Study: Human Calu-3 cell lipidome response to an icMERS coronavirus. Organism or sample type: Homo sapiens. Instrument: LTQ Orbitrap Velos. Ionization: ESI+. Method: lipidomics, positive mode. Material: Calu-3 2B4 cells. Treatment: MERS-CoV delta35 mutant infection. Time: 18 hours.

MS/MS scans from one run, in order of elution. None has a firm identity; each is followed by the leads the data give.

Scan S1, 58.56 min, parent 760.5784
636.6603 (4)
296.3310 (2)
295.3060 (6)
294.3232 (24)
185.0181 (7)
184.0388 (100) <C11H6NO2+>
Annotation?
A weak lead: PC 34:1, C42H82NO8P, [M+H]+. A better scan would help confirm this.

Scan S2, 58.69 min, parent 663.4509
663.4546 (2) <C42H64O4P+ precursor>
607.3915 (24) <C38H56O4P+ loss of C4H8>
551.3290 (79) <C34H48O4P+>
495.2662 (100) <C30H40O4P+>
439.2039 (13) <C26H32O4P+>
Best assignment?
[M+H]+ of C42H63O4P; probably Tris(2,4-di-tert-butylphenyl)phosphate, CC(C)(C)c1ccc(OP(=O)(Oc2ccc(C(C)(C)C)cc2C(C)(C)C)Oc2ccc(C(C)(C)C)cc2C(C)(C)C)c(C(C)(C)C)c1 or a near isomer.
Chance of each structure for C42H63O4P [M+H]+: 40% Tris(2,4-di-tert-butylphenyl)phosphate, CC(C)(C)c1ccc(OP(=O)(Oc2ccc(C(C)(C)C)cc2C(C)(C)C)Oc2ccc(C(C)(C)C)cc2C(C)(C)C)c(C(C)(C)C)c1 | 4% tris(3,5-ditert-butylphenyl) phosphate, CC(C)(C)c1cc(OP(=O)(Oc2cc(C(C)(C)C)cc(C(C)(C)C)c2)Oc2cc(C(C)(C)C)cc(C(C)(C)C)c2)cc(C(C)(C)C)c1 | 56% other

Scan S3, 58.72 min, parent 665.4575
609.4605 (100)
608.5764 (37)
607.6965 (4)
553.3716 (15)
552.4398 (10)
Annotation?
Composition C42H64O4P+; not identified further. What was isolated is the M+2 isotope of that ion.

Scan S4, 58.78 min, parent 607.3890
607.3914 (2) <C38H56O4P+ precursor>
551.3286 (28) <C34H48O4P+ loss of C4H8>
495.2659 (100) <C30H40O4P+>
439.2036 (24) <C26H32O4P+>
383.1407 (2)
Which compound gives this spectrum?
Likely formula C38H55O4P ([M+H]+, ion C38H56O4P+).
Chance of each structure for C38H55O4P [M+H]+: 16% CC(C)(C)c1ccc(OP(=O)(Oc2ccc(C(C)(C)C)cc2C(C)(C)C)Oc2ccc(C(C)(C)C)cc2C(C)(C)C)cc1 (in silico) | 4% (2-tert-butylphenyl) bis(2,4-ditert-butylphenyl) phosphate, CC(C)(C)c1ccc(OP(=O)(Oc2ccccc2C(C)(C)C)Oc2ccc(C(C)(C)C)cc2C(C)(C)C)c(C(C)(C)C)c1 | 80% other

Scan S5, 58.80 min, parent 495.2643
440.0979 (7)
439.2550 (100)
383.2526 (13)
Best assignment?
Composition C30H40O4P+; not identified further. A better scan would help confirm this. Much of the strong signal is not assigned to this ion.

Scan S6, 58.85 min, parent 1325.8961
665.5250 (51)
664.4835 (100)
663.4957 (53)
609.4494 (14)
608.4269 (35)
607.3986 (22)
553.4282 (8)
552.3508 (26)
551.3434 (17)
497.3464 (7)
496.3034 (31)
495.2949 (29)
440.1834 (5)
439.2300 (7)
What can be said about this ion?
Best ion formula, uncertain: C84H127O8P2+. Another ion of the same compound would help confirm this. Much of the strong signal is not assigned to this ion.

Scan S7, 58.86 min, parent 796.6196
753.5618 (3)
752.5070 (7)
737.5991 (10)
736.6157 (20) <C45H85O5P+•>
735.7119 (2)
655.6374 (94) <C45H83O2+>
654.7198 (4)
528.3680 (3)
183.9946 (100)
What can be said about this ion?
Best ion formula, uncertain: C46H87NO7P+. A better scan would help confirm this.

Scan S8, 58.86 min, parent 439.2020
439.2039 (10) <C26H32O4P+ precursor>
384.1443 (9)
383.1412 (53) <C22H24O4P+ loss of C4H8>
328.0818 (13)
327.0783 (100) <C18H16O4P+>
What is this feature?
Likely formula C26H31O4P ([M+H]+, ion C26H32O4P+).
Chance of each structure for C26H31O4P [M+H]+: 30% bis(4-tert-butylphenyl) phenyl phosphate, CC(C)(C)c1ccc(OP(=O)(Oc2ccccc2)Oc2ccc(C(C)(C)C)cc2)cc1 | 12% bis(2-tert-butylphenyl) phenyl phosphate, CC(C)(C)c1ccccc1OP(=O)(Oc1ccccc1)Oc1ccccc1C(C)(C)C | 3% (2,4-ditert-butylphenyl) diphenyl phosphate, CC(C)(C)c1ccc(OP(=O)(Oc2ccccc2)Oc2ccccc2)c(C(C)(C)C)c1 | 55% other
